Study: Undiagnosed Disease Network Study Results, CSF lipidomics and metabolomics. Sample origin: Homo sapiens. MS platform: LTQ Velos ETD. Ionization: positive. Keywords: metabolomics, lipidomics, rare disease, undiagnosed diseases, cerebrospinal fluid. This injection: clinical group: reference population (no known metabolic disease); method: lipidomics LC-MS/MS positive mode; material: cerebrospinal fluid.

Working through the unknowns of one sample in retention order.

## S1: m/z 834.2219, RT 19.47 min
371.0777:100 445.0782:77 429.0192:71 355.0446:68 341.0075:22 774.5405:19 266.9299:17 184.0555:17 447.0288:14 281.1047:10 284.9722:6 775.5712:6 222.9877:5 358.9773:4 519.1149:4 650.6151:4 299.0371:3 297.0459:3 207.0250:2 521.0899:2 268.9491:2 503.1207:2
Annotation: Reads as siloxane background ion. A better scan would help confirm this. Estimated probability 0.93.

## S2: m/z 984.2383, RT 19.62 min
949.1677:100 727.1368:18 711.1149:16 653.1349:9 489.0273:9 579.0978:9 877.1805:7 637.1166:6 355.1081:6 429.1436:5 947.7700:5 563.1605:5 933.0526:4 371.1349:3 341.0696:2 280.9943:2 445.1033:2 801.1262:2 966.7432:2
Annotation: Reads as siloxane background ion. A better scan would help confirm this. Estimated probability 0.93.

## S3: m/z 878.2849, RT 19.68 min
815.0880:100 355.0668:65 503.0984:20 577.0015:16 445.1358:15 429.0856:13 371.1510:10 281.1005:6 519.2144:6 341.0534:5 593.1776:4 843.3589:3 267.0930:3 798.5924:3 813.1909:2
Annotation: Reads as siloxane background ion. A better scan would help confirm this. Estimated probability 0.93.

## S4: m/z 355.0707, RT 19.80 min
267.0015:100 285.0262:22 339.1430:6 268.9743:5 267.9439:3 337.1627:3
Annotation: Reads as siloxane background ion. A better scan would help confirm this. Estimated probability 0.93.

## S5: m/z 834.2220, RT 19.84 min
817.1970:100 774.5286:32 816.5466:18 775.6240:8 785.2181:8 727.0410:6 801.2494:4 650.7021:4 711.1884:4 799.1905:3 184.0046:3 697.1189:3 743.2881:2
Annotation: Reads as siloxane background ion. A better scan would help confirm this. Estimated probability 0.93.

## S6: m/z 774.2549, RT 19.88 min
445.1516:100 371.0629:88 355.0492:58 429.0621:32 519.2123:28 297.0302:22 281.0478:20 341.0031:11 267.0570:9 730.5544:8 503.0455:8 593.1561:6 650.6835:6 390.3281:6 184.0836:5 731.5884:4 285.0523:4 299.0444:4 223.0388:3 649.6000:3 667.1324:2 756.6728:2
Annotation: Reads as siloxane background ion. A better scan would help confirm this. Estimated probability 0.93.

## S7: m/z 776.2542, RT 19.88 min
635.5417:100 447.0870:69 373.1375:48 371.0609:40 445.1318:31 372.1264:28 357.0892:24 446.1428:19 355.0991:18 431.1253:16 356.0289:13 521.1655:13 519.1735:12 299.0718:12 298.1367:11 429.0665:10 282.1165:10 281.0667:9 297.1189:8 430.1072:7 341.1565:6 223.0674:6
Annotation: Reads as siloxane background ion. A better scan would help confirm this. Estimated probability 0.93.

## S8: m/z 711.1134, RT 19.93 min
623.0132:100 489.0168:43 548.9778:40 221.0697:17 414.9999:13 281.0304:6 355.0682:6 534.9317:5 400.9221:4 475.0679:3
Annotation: Reads as siloxane background ion. A better scan would help confirm this. Estimated probability 0.93.

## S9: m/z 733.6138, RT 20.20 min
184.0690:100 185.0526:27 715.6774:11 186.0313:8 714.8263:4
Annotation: Tentative composition C42H86O7P+. A better scan would help confirm this.

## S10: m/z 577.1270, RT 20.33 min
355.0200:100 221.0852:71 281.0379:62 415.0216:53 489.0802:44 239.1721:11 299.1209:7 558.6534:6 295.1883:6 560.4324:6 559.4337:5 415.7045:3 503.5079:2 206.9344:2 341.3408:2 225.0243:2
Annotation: Reads as siloxane background ion. A better scan would help confirm this. Estimated probability 0.93.

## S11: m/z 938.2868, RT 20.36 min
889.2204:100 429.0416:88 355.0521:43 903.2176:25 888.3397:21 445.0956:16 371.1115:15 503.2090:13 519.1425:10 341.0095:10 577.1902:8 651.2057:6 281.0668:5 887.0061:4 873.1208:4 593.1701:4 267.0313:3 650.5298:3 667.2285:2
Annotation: Reads as siloxane background ion. A better scan would help confirm this. Estimated probability 0.93.

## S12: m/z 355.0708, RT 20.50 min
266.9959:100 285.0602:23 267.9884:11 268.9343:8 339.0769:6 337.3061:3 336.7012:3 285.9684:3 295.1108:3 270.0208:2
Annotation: Reads as siloxane background ion. A better scan would help confirm this. Estimated probability 0.93.

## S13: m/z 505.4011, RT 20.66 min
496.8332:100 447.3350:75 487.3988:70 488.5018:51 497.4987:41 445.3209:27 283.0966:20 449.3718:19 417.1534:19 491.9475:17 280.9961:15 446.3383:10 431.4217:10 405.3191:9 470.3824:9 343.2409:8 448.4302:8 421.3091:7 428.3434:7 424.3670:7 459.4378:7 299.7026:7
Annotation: Tentative composition C30H53N2O4+. A better scan would help confirm this.

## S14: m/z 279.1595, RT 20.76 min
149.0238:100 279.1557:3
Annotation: Ion C16H23O4+, likely [M+H]+ of C16H22O4; structure open. Estimated probability 0.85.
Possible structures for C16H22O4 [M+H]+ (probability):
- Diisobutyl phthalate, CC(C)COC(=O)c1ccccc1C(=O)OCC(C)C 30%
- Dibutyl phthalate, CCCCOC(=O)c1ccccc1C(=O)OCCCC 6%
- Octyl hydrogen phthalate, CCCCCCCCOC(=O)c1ccccc1C(=O)O 6%
- other 58%
Peaks:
- m/z 149.0238 C8H5O3+

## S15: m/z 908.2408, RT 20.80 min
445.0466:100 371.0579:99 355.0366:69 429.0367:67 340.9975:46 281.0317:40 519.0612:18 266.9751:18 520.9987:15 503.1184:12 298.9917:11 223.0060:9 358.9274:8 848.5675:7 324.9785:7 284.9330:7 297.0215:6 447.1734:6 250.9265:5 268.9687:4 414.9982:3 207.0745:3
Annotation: Reads as siloxane background ion. A better scan would help confirm this. Estimated probability 0.93.

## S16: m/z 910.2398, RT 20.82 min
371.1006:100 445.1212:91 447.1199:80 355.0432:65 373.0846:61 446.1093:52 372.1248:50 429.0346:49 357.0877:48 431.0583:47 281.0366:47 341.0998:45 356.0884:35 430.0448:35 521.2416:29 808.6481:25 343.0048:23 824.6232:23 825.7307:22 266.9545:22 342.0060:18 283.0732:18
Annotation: Reads as siloxane background ion. A better scan would help confirm this. Estimated probability 0.93.

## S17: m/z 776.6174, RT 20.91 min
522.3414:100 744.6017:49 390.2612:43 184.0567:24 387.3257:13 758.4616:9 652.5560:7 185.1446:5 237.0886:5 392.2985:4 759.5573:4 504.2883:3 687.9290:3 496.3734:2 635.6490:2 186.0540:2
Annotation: Composition C43H87NO8P+; not identified further. A better scan would help confirm this.

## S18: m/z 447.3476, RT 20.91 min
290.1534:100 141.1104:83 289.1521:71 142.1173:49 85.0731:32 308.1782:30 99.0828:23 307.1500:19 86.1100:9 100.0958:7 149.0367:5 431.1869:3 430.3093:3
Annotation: Tentative composition C28H47O4+. Much of the strong signal is not assigned to this ion.

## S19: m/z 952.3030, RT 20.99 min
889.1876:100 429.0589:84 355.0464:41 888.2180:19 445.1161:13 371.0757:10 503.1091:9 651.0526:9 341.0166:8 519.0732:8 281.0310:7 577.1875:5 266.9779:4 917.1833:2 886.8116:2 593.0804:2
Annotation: Reads as siloxane background ion. A better scan would help confirm this. Estimated probability 0.93.

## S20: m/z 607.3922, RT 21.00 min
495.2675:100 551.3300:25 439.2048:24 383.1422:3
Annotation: Ion C38H56O4P+, likely [M+H]+ of C38H55O4P; structure open. Estimated probability 0.88.
Possible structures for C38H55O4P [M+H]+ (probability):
- CC(C)(C)c1ccc(OP(=O)(Oc2ccc(C(C)(C)C)cc2C(C)(C)C)Oc2ccc(C(C)(C)C)cc2C(C)(C)C)cc1 (in silico) 16%
- (2-tert-butylphenyl) bis(2,4-ditert-butylphenyl) phosphate, CC(C)(C)c1ccc(OP(=O)(Oc2ccccc2C(C)(C)C)Oc2ccc(C(C)(C)C)cc2C(C)(C)C)c(C(C)(C)C)c1 4%
- other 80%
Peaks:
- m/z 439.2048 C26H32O4P+
- m/z 495.2675 C30H40O4P+
- m/z 551.3300 C34H48O4P+

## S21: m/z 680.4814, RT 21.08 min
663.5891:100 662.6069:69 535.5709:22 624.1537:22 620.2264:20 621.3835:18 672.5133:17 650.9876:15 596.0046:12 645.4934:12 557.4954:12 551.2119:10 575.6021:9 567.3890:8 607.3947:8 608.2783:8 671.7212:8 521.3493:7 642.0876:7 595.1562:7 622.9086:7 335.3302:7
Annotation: Tentative composition C42H67NO4P+. Another ion of the same compound would help confirm this.

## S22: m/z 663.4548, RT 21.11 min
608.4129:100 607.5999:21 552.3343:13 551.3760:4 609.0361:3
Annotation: Composition C42H64O4P+; not identified further. A better scan would help confirm this.
